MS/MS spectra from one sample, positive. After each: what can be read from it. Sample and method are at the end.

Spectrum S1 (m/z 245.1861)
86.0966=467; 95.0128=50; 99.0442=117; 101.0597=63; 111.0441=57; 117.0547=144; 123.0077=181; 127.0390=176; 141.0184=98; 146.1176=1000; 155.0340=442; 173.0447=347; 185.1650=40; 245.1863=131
Small ions: 117.0547 C5H9O3+, 99.0442 C5H7O2+, 86.0966 C5H12N+. Often a marker: 86.0966 (leucine or isoleucine immonium); isomers are possible. No confident formula. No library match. Elutes at 6.5 min.

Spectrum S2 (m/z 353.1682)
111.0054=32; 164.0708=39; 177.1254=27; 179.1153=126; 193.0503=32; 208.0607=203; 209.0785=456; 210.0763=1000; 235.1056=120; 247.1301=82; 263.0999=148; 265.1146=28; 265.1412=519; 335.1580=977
Precursor loses H2O to 335.1580. Tentative formulas, best first: C15H26N2NaO6+, score 0.70. The first would be C15H26N2O6 as [M+Na]+. Under C15H26N2NaO6+: fragment formulas: 335.1580 C15H24N2NaO5+, 265.1412 C13H22NaO4+, 263.0999 C11H16N2NaO4+, 235.1056 C10H16N2NaO3+, 210.0763 C10H12NO4+, 209.0785 C9H14NaO4+, 179.1153 C8H16N2NaO+. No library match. Elutes at 6.6 min.

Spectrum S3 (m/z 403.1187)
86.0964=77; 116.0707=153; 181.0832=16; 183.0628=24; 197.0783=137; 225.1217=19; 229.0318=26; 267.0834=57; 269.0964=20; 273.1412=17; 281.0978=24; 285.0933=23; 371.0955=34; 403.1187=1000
Small ions: 116.0707 C5H10NO2+, 86.0964 C5H12N+. Often a marker: 86.0964 (leucine or isoleucine immonium); isomers are possible. No confident formula. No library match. Elutes at 6.6 min.

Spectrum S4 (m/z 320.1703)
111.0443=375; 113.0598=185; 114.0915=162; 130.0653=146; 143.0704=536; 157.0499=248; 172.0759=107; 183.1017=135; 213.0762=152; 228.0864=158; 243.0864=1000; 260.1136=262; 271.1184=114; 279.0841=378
Tentative composition C14H26NO7+. Elutes at 6.6 min.
Assigned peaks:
- 271.1184 = C13H19O6+ (CH7NO lost)
- 260.1136 = C11H18NO6+ (C3H8O lost)
- 243.0864 = C11H15O6+ (C3H11NO lost)
- 183.1017 = C10H15O3+
- 172.0759 = C11H10NO+
- 157.0499 = C7H9O4+
- 143.0704 = C7H11O3+
- 130.0653 = C9H8N+
- 114.0915 = C6H12NO+
- 113.0598 = C6H9O2+
- 111.0443 = C6H7O2+

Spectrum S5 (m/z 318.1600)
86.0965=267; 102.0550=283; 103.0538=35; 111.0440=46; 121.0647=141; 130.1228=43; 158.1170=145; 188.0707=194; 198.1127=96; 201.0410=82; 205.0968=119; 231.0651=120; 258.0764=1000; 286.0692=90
Small ions: 102.0550 C4H8NO2+, 86.0965 C5H12N+. Often a marker: 86.0965 (leucine or isoleucine immonium); isomers are possible. No confident formula. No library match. Elutes at 6.7 min.

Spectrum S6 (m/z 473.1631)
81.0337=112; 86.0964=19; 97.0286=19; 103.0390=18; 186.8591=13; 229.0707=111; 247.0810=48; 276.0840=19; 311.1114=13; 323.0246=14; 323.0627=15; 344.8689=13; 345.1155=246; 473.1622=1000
Small ions: 103.0390 C4H7O3+, 97.0286 C5H5O2+, 86.0964 C5H12N+, 81.0337 C5H5O+. No confident formula. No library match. Elutes at 6.7 min.

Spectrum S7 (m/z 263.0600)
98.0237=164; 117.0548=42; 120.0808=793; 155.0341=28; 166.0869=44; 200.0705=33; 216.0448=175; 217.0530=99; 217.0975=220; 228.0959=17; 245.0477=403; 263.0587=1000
Ion C13H12ClN2O2+, likely [M+H]+ of C13H11ClN2O2; structure open. This scan alone may not settle the call. Elutes at 6.8 min.
Ranked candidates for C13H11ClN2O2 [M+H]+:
- OCC(O)c1nccc2c1[nH]c1c(Cl)cccc12 (in silico) (0.13)
- something else (0.87)
Assigned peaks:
- 263.0587 = C13H12ClN2O2+ (precursor)
- 245.0477 = C13H10ClN2O+ (H2O lost)
- 217.0530 = C12H10ClN2+ (CH2O2 lost)
- 216.0448 = C12H9ClN2+•
- 200.0705 = C12H10NO2+ (CH2ClN lost)
- 120.0808 = C8H10N+
- 98.0237 = C4H4NO2+

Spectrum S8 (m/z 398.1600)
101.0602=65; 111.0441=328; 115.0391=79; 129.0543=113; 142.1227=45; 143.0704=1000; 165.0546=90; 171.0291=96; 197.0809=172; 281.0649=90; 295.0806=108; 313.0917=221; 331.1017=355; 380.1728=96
Tentative composition C22H24NO6+. Elutes at 6.8 min.
Assigned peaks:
- 197.0809 = C10H13O4+
- 171.0291 = C7H7O5+
- 165.0546 = C9H9O3+
- 143.0704 = C7H11O3+
- 142.1227 = C8H16NO+
- 129.0543 = C6H9O3+
- 115.0391 = C5H7O3+
- 111.0441 = C6H7O2+
- 101.0602 = C5H9O2+

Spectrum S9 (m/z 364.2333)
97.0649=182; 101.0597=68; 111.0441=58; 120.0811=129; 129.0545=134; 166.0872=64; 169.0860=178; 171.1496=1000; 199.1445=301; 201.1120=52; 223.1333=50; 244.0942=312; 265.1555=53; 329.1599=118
Small ions: 171.1496 C9H19N2O+, 166.0872 C9H12NO2+, 120.0811 C8H10N+, 97.0649 C6H9O+. No confident formula. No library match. Elutes at 6.8 min.

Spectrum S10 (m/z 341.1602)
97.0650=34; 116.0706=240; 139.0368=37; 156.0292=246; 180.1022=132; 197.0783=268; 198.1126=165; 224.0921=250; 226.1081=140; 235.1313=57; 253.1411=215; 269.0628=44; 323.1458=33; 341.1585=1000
Small ions: 116.0706 C5H10NO2+, 97.0650 C6H9O+. No confident formula. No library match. Elutes at 6.9 min.

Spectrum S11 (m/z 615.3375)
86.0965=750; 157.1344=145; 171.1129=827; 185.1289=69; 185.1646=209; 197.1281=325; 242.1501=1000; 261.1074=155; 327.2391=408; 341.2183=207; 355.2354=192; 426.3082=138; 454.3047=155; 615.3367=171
Small ions: 157.1344 C8H17N2O+, 86.0965 C5H12N+. Often a marker: 86.0965 (leucine or isoleucine immonium); isomers are possible. No confident formula. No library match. Elutes at 6.9 min.

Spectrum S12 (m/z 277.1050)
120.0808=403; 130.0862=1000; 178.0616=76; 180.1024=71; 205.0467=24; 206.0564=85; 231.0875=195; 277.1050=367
Small ions: 120.0808 C8H10N+. Often a marker: 120.0808 (phenylalanine immonium); isomers are possible. No confident formula. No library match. Elutes at 6.9 min.

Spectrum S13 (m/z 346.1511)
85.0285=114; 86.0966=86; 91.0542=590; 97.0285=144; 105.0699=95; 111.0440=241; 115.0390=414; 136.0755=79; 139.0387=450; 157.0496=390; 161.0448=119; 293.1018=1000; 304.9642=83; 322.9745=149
Tentative formulas, best first: C15H24NO8+, score 0.59. Under C15H24NO8+: fragment formulas: 293.1018 C15H17O6+, 161.0448 C6H9O5+, 157.0496 C7H9O4+, 139.0387 C7H7O3+, 136.0755 C8H10NO+, 115.0390 C5H7O3+, 111.0440 C6H7O2+, 105.0699 C8H9+, 97.0285 C5H5O2+, 91.0542 C7H7+, 86.0966 C5H12N+, 85.0285 C4H5O2+. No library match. Elutes at 7.1 min.

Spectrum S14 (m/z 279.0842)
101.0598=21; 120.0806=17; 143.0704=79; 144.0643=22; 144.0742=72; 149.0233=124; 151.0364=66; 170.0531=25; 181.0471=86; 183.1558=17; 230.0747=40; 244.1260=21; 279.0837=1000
Small ions: 143.0704 C7H11O3+, 120.0806 C8H10N+, 101.0598 C5H9O2+. No confident formula. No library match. Elutes at 7.1 min.

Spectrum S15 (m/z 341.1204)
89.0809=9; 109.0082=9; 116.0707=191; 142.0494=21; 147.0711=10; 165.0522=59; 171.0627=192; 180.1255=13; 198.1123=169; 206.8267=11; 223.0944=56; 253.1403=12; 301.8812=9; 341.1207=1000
The ion at 171.0627 would be the monomer if this is a proton-bound dimer. Small ions: 142.0494 C6H8NO3+, 116.0707 C5H10NO2+. No confident formula. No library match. Elutes at 7.1 min.

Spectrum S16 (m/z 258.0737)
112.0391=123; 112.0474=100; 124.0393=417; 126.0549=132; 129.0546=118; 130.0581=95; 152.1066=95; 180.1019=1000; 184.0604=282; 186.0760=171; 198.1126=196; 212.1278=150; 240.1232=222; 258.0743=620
Small ions: 112.0391 C5H6NO2+. No confident formula. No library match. Elutes at 7.2 min.

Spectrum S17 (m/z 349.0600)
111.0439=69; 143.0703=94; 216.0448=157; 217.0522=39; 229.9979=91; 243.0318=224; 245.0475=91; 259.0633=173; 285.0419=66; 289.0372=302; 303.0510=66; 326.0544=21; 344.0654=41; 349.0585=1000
No confident formula. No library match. Elutes at 7.2 min.

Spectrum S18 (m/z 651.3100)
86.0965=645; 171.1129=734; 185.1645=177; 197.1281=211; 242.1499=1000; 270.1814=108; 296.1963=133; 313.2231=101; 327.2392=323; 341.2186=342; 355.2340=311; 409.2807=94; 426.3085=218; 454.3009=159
Small ions: 86.0965 C5H12N+. Often a marker: 86.0965 (leucine or isoleucine immonium); isomers are possible. No confident formula. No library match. Elutes at 7.3 min.

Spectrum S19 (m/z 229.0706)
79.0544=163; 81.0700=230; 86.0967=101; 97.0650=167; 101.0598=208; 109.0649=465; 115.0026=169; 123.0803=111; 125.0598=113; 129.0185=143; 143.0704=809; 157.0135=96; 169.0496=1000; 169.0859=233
Precursor loses C2H4O2 to 169.0496, C3H2O3 to 143.0704. Small ions: 157.0135 C6H5O5+, 143.0704 C7H11O3+, 125.0598 C7H9O2+, 115.0026 C4H3O4+, 109.0649 C7H9O+, 101.0598 C5H9O2+, 97.0650 C6H9O+, 81.0700 C6H9+, 79.0544 C6H7+. No confident formula. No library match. Elutes at 7.5 min.

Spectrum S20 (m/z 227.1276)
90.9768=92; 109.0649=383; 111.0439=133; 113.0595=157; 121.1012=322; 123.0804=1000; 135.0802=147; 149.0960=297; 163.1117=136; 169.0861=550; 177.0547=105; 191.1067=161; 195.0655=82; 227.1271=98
Ion C12H19O4+, likely [M+H]+ of C12H18O4; structure open. Elutes at 7.5 min.
Assigned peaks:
- 227.1271 = C12H19O4+ (precursor)
- 191.1067 = C12H15O2+ (2 H2O lost)
- 169.0861 = C9H13O3+ (C3H6O lost)
- 163.1117 = C11H15O+ (CH2O2 + H2O lost)
- 149.0960 = C10H13O+ (C2H6O3 lost)
- 135.0802 = C9H11O+ (C3H8O3 lost)
- 123.0804 = C8H11O+
- 121.1012 = C9H13+
- 113.0595 = C6H9O2+
- 111.0439 = C6H7O2+
- 109.0649 = C7H9O+

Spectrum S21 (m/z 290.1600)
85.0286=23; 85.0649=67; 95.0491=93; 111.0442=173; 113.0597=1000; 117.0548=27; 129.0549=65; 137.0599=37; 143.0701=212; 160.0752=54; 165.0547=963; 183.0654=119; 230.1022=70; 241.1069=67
Tentative composition C13H24NO6+. Elutes at 7.6 min.
Assigned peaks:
- 241.1069 = C12H17O5+ (CH7NO lost)
- 230.1022 = C10H16NO5+ (C3H8O lost)
- 160.0752 = C10H10NO+
- 143.0701 = C7H11O3+
- 129.0549 = C6H9O3+
- 113.0597 = C6H9O2+
- 111.0442 = C6H7O2+
- 95.0491 = C6H7O+
- 85.0649 = C5H9O+

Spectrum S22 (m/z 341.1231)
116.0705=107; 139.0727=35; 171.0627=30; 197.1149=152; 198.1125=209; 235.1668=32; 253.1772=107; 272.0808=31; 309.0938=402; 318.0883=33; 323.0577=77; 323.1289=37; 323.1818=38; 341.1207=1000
Small ions: 116.0705 C5H10NO2+. No confident formula. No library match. Elutes at 7.6 min.

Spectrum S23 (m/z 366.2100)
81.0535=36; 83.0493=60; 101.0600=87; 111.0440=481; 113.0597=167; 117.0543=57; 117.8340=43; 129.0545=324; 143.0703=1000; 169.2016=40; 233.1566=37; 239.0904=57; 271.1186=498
Tentative composition C16H32NO8+. Elutes at 7.7 min.
Assigned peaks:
- 271.1186 = C13H19O6+ (C3H13NO2 lost)
- 143.0703 = C7H11O3+
- 129.0545 = C6H9O3+
- 117.0543 = C5H9O3+
- 113.0597 = C6H9O2+
- 111.0440 = C6H7O2+
- 101.0600 = C5H9O2+
- 83.0493 = C5H7O+

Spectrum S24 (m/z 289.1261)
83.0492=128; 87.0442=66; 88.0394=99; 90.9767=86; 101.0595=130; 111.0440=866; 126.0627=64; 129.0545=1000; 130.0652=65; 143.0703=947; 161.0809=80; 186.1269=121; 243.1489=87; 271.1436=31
Small ions: 130.0652 C9H8N+, 88.0394 C3H6NO2+, 87.0442 C4H7O2+, 83.0492 C5H7O+. Tentative formulas, best first: C11H22NaO7+, score 0.19. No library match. Elutes at 7.8 min.

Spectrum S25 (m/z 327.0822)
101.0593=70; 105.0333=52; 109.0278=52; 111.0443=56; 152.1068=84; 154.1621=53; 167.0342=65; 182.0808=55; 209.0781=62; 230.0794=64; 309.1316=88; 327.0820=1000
Tentative composition C16H16NaO6+. This ion alone may not settle the call. Elutes at 7.8 min.
Assigned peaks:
- 327.0820 = C16H16NaO6+ (precursor)
- 230.0794 = C10H14O6+•
- 167.0342 = C8H7O4+
- 111.0443 = C6H7O2+
- 109.0278 = C6H5O2+
- 105.0333 = C7H5O+
- 101.0593 = C5H9O2+

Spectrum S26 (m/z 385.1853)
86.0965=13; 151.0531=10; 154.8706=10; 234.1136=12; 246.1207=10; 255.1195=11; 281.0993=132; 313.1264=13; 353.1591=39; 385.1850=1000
Precursor loses CH4O to 353.1591. Small ions: 86.0965 C5H12N+. No confident formula. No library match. Elutes at 7.9 min.

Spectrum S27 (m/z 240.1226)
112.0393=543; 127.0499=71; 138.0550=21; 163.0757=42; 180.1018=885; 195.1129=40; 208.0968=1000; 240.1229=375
Tentative composition C12H18NO4+. Elutes at 8.0 min.
Assigned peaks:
- 240.1229 = C12H18NO4+ (precursor)
- 208.0968 = C11H14NO3+ (CH4O lost)
- 180.1018 = C10H14NO2+ (C2H4O2 lost)
- 163.0757 = C10H11O2+ (C2H7NO2 lost)
- 112.0393 = C5H6NO2+

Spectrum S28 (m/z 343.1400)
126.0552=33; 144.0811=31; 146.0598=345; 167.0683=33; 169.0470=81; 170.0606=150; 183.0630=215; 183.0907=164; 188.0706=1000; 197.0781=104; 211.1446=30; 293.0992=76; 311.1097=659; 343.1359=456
[M+H]+ of C17H18N4O4; a weak lead is O=C(O)C(Cc1cnc[nH]1)NC(Cc1c[nH]c2ccccc12)C(=O)O or something close to it. Elutes at 8.0 min.
Ranked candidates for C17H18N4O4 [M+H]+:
- O=C(O)C(Cc1cnc[nH]1)NC(Cc1c[nH]c2ccccc12)C(=O)O (0.37)
- something else (0.63)
Assigned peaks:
- 188.0706 = C11H10NO2+
- 183.0907 = C12H11N2+
- 183.0630 = C7H9N3O3+•
- 170.0606 = C11H8NO+
- 146.0598 = C9H8NO+

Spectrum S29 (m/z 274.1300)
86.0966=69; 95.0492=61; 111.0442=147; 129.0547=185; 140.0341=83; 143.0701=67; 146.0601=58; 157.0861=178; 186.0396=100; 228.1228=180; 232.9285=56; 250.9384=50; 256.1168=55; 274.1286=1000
Tentative composition C12H20NO6+. Elutes at 8.3 min.
Assigned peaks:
- 274.1286 = C12H20NO6+ (precursor)
- 256.1168 = C12H18NO5+ (H2O lost)
- 228.1228 = C11H18NO4+ (CH2O2 lost)
- 186.0396 = C7H8NO5+ (C5H12O lost)
- 157.0861 = C8H13O3+
- 146.0601 = C9H8NO+
- 143.0701 = C7H11O3+
- 140.0341 = C6H6NO3+
- 129.0547 = C6H9O3+
- 111.0442 = C6H7O2+
- 95.0492 = C6H7O+
- 86.0966 = C5H12N+

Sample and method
Sample origin: Serratia plymuthica
MS platform: Q-Exactive
Preparation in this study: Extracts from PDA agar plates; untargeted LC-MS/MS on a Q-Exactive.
Study design: Interaction between the fungus Fusarium culmorum and the bacterium Serratia plymuthica grown on PDA agar plates. Extracts from the interaction zone are compared with the monocultures and the medium alone using untargeted metabolomics.
Treatment: monoculture
Medium: PDA agar
Data set: Fusarium - Serratia Interaction
